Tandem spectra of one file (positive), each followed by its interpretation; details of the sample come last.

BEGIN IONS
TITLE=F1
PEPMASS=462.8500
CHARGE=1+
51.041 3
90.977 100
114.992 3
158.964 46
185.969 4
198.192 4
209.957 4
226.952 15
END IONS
Reads as salt cluster ion (C4H8O10Cl2Na6K+). RT = 342 s

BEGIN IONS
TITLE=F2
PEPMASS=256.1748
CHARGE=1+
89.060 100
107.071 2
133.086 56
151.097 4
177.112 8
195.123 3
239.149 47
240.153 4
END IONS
Likely pentaethylene glycol, OCCOCCOCCOCCOCCO or a close isomer (C10H22O6, [M+NH4]+). Class: Organooxygen compounds. RT = 343 s.
Candidates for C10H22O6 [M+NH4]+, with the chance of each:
pentaethylene glycol, OCCOCCOCCOCCOCCO 0.46
none of these 0.54
Assigned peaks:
89.060 = C4H9O2+
133.086 = C6H13O3+
177.112 = C8H17O4+ (loss of C2H9NO2)
239.149 = C10H23O6+ (loss of NH3)

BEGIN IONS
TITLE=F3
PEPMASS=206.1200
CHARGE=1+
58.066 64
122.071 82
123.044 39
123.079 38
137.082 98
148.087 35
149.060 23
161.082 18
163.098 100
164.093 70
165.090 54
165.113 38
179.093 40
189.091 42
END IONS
Best ion formula, uncertain: C12H16NO2+. The call may need more than this one scan. RT = 343 s.
Assigned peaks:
58.066 = C3H8N+
123.044 = C7H7O2+ (loss of C5H9N)
123.079 = C8H11O+ (loss of C4H5NO)
149.060 = C9H9O2+ (loss of C3H7N)
165.090 = C10H13O2+ (loss of C2H3N)
189.091 = C12H13O2+ (loss of NH3)

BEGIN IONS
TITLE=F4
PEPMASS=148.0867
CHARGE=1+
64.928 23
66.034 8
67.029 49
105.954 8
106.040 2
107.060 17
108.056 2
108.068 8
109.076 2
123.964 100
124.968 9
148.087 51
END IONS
Best ion formula, uncertain: C8H10N3+. Much of the strong signal is not assigned to this ion. RT = 344 s

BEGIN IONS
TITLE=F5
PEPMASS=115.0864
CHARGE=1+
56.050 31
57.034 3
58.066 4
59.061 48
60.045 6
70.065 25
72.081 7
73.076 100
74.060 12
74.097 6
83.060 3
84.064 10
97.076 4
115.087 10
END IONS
Ion C5H11N2O+, likely [M+H]+ of C5H10N2O; structure open. RT = 344 s.
Assigned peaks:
56.050 = C3H6N+ (loss of C2H5NO)
59.061 = C2H7N2+ (loss of C3H4O)
60.045 = C2H6NO+ (loss of C3H5N)
70.065 = C4H8N+ (loss of CH3NO)
72.081 = C4H10N+ (loss of HNCO)
73.076 = C3H9N2+ (loss of C2H2O)
74.060 = C3H8NO+ (loss of C2H3N)
115.087 = C5H11N2O+ (precursor)

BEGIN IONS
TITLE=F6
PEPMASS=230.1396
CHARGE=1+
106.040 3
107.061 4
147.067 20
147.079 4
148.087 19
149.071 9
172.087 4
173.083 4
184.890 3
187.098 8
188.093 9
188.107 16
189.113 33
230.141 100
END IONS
Best ion formula, uncertain: C12H16N5+. RT = 345 s.
Assigned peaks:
106.040 = C5H4N3+
107.061 = C6H7N2+
147.067 = C7H7N4+ (loss of C5H9N)
148.087 = C8H10N3+ (loss of C4H6N2)
172.087 = C10H10N3+ (loss of C2H6N2)
173.083 = C9H9N4+ (loss of C3H7N)
187.098 = C10H11N4+ (loss of C2H5N)
188.093 = C9H10N5+ (loss of C3H6)
189.113 = C10H13N4+ (loss of C2H3N)
230.141 = C12H16N5+ (precursor)

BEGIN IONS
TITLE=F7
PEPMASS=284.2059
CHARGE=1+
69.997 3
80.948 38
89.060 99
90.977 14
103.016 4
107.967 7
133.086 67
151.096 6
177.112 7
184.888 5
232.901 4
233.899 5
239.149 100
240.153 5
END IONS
Ion C12H30NO6+, likely [M+NH4]+ of C12H26O6; structure open. Class: Organooxygen compounds. RT = 346 s.
Candidates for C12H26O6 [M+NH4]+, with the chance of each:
3,6,9,12,15-Pentaoxaheptadecan-1-ol, CCOCCOCCOCCOCCOCCO 0.28
none of these 0.72
Assigned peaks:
89.060 = C4H9O2+
133.086 = C6H13O3+
151.096 = C6H15O4+
239.149 = C10H23O6+ (loss of C2H7N)

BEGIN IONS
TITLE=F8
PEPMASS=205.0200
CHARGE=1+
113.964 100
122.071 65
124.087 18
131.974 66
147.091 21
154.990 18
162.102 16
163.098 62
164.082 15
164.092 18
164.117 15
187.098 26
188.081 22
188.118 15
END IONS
Reads as iron adduct ion (FeC4H13N4S+). RT = 347 s

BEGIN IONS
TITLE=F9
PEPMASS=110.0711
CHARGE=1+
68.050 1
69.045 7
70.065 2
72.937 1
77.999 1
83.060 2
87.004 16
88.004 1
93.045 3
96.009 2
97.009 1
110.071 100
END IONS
Best ion formula, uncertain: C5H8N3+. RT = 347 s

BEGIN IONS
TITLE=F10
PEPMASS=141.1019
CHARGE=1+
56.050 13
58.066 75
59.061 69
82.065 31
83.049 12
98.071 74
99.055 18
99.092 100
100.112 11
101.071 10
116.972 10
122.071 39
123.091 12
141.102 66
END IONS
Ion C7H13N2O+, likely [M+H]+ of C7H12N2O; structure open. RT = 348 s.
Assigned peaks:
56.050 = C3H6N+ (loss of C4H7NO)
58.066 = C3H8N+ (loss of C4H5NO)
59.061 = C2H7N2+ (loss of C5H6O)
82.065 = C5H8N+ (loss of C2H5NO)
83.049 = C5H7O+ (loss of C2H6N2)
99.055 = C4H7N2O+ (loss of C3H6)
99.092 = C5H11N2+ (loss of C2H2O)
101.071 = C4H9N2O+ (loss of C3H4)
123.091 = C7H11N2+ (loss of H2O)
141.102 = C7H13N2O+ (precursor)

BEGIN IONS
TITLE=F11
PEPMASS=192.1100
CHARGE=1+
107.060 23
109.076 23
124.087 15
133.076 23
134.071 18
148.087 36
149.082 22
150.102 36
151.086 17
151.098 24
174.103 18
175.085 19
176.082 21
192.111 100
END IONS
Tentative formulas, best first: C8H15N3NaO+ 0.12. Neutral losses: NH3 to 175.085. RT = 348 s

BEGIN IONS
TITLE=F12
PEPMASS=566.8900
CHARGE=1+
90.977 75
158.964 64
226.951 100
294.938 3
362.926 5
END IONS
Likely inorganic or metal-containing ion. RT = 348 s

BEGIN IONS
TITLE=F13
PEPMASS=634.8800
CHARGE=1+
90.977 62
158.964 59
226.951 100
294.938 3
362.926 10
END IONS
Likely inorganic or metal-containing ion. RT = 349 s

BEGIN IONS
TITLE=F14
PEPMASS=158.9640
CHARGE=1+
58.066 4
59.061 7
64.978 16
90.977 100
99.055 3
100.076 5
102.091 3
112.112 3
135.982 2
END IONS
Likely inorganic or metal-containing ion. RT = 351 s

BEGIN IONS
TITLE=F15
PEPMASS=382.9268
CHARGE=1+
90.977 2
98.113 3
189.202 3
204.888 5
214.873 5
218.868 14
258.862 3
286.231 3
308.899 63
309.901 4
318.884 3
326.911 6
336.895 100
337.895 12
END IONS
Likely inorganic or metal-containing ion. RT = 351 s

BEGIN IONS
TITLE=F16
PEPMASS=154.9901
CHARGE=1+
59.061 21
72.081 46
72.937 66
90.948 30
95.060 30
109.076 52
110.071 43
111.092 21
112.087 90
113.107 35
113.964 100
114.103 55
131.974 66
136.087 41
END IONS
Reads as iron adduct ion (FeC4H7N2O+). RT = 352 s

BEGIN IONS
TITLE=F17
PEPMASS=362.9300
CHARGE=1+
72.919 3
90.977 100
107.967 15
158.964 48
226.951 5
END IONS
Reads as salt cluster ion (C2H9O10SNa6+). RT = 352 s

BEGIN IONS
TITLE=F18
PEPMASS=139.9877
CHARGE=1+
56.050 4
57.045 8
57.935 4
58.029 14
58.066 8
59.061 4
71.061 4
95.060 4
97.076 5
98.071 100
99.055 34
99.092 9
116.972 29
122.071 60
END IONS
No annotation. RT = 352 s

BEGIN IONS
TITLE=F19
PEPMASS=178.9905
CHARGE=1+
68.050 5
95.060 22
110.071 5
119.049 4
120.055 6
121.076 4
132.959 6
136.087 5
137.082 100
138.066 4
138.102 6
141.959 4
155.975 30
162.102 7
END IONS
Likely inorganic or metal-containing ion. A better scan would help confirm this. RT = 353 s

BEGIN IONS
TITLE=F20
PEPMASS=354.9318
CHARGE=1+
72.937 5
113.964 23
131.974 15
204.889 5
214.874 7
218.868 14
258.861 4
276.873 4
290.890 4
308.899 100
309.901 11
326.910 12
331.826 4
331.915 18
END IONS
Likely inorganic or metal-containing ion. RT = 354 s

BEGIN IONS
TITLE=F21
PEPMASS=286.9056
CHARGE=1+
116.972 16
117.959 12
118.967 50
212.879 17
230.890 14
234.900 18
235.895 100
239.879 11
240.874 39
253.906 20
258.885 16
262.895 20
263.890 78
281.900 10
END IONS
Likely inorganic or metal-containing ion. RT = 354 s

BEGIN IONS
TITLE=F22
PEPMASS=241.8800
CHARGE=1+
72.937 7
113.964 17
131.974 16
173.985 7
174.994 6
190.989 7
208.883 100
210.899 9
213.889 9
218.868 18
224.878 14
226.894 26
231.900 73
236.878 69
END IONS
Likely inorganic or metal-containing ion. RT = 354 s

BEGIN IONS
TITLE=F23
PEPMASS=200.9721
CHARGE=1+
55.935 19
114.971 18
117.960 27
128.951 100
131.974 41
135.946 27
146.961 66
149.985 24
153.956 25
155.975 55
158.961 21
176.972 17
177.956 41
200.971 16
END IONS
Likely inorganic or metal-containing ion. RT = 354 s

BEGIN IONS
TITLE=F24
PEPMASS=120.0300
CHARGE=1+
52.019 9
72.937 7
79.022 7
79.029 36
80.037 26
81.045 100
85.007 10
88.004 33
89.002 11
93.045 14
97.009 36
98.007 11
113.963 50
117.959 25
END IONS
Neutral losses: CH4O to 88.004. RT = 356 s

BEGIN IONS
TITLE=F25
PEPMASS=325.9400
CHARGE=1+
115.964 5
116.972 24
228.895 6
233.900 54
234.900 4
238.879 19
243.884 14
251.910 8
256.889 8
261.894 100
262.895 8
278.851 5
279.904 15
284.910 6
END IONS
Likely inorganic or metal-containing ion. RT = 356 s

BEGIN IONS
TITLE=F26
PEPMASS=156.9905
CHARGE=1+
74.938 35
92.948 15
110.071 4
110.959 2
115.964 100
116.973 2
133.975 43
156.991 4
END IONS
Likely inorganic or metal-containing ion. RT = 357 s

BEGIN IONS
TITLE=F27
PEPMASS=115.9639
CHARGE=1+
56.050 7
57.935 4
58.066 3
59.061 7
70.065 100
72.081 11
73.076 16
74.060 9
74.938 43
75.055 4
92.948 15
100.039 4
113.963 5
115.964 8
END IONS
Reads as nickel adduct ion (NiC2H4NO+). A better scan would help confirm this. RT = 357 s

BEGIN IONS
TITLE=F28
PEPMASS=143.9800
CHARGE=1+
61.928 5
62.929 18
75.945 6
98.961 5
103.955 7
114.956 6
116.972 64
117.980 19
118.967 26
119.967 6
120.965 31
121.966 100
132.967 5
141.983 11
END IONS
Likely inorganic or metal-containing ion. RT = 357 s

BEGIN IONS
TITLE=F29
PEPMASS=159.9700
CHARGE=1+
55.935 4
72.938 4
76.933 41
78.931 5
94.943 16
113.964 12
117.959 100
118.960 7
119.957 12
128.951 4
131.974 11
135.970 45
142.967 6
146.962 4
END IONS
Likely inorganic or metal-containing ion. RT = 358 s

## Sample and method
Mass spectrometer: Q Exactive
Sample: method: C18 reversed-phase, positive mode, Q Exactive; run type: blank
Data set: SEED - - part 1 Jan 2018
Tags: SEED, Human
